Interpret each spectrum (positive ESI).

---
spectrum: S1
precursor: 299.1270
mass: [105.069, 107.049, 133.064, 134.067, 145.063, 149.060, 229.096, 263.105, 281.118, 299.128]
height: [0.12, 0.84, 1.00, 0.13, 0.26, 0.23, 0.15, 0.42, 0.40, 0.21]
assignment: ["C8H9+", "C7H7O+", "C9H9O+", null, null, "C9H9O2+", null, "C18H15O2+ (2 H2O lost)", "C18H17O3+ (H2O lost)", "precursor"]
[M+H]+ of C18H18O4, probably Enterolactone, O=C1OCC(Cc2cccc(O)c2)C1Cc1cccc(O)c1. Likely class: Furanoid lignans. Estimated probability 0.86. RT = 4.0 min.
Candidates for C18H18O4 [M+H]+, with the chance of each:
  Enterolactone, O=C1OCC(Cc2cccc(O)c2)C1Cc1cccc(O)c1 (0.86)
  none of these (0.14)

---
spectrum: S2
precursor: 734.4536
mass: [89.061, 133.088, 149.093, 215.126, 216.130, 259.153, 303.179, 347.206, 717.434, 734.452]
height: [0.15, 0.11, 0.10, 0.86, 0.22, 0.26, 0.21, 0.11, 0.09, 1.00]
assignment: [null, null, null, "C11H19O4+", null, "C13H23O5+", "C15H27O6+", "C17H31O7+", null, "precursor"]
Ion C33H68NO16+, likely [M+NH4]+ of C33H64O16; structure open. A better scan would help confirm this. Estimated probability 0.88. RT = 4.0 min.
Candidates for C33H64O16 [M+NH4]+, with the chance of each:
  O=C(O)CCCCCCCC(=O)OCCOCCOCCOCCOCCOCCOCCOCCOCCOCCOCCOCCO (in silico) (0.16)
  none of these (0.84)

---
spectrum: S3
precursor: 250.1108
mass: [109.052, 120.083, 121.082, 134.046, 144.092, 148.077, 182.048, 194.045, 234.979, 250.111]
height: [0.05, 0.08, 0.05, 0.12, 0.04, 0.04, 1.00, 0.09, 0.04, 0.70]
Ion formula probably C11H16N5S+. A better scan would help confirm this. Some main peaks are unassigned, so the spectrum may be mixed. RT = 4.0 min

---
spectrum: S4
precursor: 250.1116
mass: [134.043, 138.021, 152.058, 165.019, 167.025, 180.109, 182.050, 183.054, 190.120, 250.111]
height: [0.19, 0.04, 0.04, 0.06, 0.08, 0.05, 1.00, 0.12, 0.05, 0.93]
assignment: [null, null, null, null, null, null, "C6H8N5S+ (C5H8 lost)", null, null, "precursor"]
Ion C11H16N5S+, likely [M+H]+ of C11H15N5S; structure open. A better scan would help confirm this. Estimated probability 0.71. RT = 4.0 min.
Candidates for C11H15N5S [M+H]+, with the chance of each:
  N-(3-methylbut-2-enyl)-2-methylsulfanyl-7H-purin-6-amine, CSc1nc(NCC=C(C)C)c2[nH]cnc2n1 (0.17)
  none of these (0.83)

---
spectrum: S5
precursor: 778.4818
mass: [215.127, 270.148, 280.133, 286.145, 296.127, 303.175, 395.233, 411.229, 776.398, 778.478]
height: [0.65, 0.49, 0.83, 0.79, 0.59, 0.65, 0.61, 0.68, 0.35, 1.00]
assignment: ["C11H19O4+", "C17H20NO2+", "C18H18NO2+", null, "C18H18NO3+", "C22H23O+", null, "C29H31O2+", null, "precursor"]
Ion formula probably C35H72NO17+. A better scan would help confirm this. Estimated probability 0.88. RT = 4.1 min

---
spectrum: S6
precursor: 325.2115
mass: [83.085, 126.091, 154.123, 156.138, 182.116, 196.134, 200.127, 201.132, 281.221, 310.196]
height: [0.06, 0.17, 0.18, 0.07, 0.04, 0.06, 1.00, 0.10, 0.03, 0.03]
assignment: ["C6H11+", "C7H12NO+", "C9H16NO+", "C9H18NO+", null, "C11H18NO2+", "C10H18NO3+", null, null, null]
Ion formula probably C17H29N2O4+. Estimated probability 0.65. RT = 4.1 min

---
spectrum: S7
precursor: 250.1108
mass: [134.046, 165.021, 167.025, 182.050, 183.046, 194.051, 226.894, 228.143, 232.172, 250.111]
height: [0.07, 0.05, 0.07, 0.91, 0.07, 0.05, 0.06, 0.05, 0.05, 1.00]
assignment: ["C5H4N5+", null, null, "C6H8N5S+ (C5H8 lost)", null, null, null, null, null, "precursor"]
Ion C11H16N5S+, likely [M+H]+ of C11H15N5S; structure open. A better scan would help confirm this. Estimated probability 0.71. RT = 4.1 min.
Candidates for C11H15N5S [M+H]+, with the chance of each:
  N-(3-methylbut-2-enyl)-2-methylsulfanyl-7H-purin-6-amine, CSc1nc(NCC=C(C)C)c2[nH]cnc2n1 (0.17)
  none of these (0.83)

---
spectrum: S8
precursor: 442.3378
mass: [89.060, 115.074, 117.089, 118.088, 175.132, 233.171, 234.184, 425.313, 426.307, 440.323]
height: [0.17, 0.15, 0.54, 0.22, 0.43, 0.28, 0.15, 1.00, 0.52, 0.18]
Ion formula probably C21H48NO8+. A better scan would help confirm this. RT = 4.1 min

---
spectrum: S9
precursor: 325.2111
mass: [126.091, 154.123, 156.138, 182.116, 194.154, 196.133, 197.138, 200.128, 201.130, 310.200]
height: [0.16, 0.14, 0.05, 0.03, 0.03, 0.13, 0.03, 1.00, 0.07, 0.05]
assignment: ["C7H12NO+", "C9H16NO+", "C9H18NO+", null, null, "C11H18NO2+", null, "C10H18NO3+", null, null]
Ion formula probably C17H29N2O4+. Estimated probability 0.65. RT = 4.1 min

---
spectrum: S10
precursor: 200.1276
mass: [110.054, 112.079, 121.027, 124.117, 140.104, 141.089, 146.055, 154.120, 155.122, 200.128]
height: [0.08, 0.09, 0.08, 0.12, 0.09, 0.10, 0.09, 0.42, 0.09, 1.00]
Ion formula probably C10H18NO3+. RT = 4.1 min

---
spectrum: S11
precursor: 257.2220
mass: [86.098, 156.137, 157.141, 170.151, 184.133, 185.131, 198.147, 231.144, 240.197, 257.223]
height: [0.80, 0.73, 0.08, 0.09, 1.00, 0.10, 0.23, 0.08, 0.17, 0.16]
assignment: [null, "C9H18NO+", null, null, "C10H18NO2+ (C4H11N lost)", null, null, null, null, "precursor"]
Ion C14H29N2O2+, likely [M+H]+ of C14H28N2O2; structure open. A better scan would help confirm this. Estimated probability 0.77. RT = 4.1 min.
Candidates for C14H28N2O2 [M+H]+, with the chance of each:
  CCCC(=O)N(CC)C(CC)C(=O)N(CC)CC (in silico) (0.14)
  none of these (0.86)

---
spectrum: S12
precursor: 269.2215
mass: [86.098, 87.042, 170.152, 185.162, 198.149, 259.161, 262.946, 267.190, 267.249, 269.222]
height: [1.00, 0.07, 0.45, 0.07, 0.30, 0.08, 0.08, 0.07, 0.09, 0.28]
Ion formula probably C15H29N2O2+. A better scan would help confirm this. RT = 4.1 min

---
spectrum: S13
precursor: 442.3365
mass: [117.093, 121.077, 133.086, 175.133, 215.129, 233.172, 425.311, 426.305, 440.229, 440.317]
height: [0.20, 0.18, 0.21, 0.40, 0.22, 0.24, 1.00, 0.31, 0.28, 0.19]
Ion formula probably C21H48NO8+. A better scan would help confirm this. RT = 4.1 min

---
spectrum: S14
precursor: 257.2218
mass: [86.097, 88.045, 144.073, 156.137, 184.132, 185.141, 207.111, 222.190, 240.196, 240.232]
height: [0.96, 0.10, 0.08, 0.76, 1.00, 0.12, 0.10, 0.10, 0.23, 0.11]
assignment: [null, null, null, "C9H18NO+", "C10H18NO2+ (C4H11N lost)", null, null, null, "C14H26NO2+ (NH3 lost)", null]
Ion C14H29N2O2+, likely [M+H]+ of C14H28N2O2; structure open. Estimated probability 0.83. RT = 4.1 min.
Candidates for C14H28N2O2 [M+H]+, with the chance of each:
  CCCC(=O)N(CC)C(CC)C(=O)N(CC)CC (in silico) (0.20)
  none of these (0.80)

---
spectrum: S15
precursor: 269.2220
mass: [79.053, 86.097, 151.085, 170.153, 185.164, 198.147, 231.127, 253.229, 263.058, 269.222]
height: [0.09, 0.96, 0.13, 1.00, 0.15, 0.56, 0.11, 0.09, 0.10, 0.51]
assignment: [null, "C5H12N+", null, "C10H20NO+ (C5H9NO lost)", "C10H21N2O+ (C5H8O lost)", "C11H20NO2+ (C4H9N lost)", null, null, null, "precursor"]
Ion C15H29N2O2+, likely [M+H]+ of C15H28N2O2; structure open. Estimated probability 0.80. RT = 4.1 min

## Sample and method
Organism or sample type: Homo sapiens
Instrument: maXis
Study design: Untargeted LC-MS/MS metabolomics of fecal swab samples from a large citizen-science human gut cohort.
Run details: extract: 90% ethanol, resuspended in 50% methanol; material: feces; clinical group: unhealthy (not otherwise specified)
Data set: AmericanGut3K dataset
Repository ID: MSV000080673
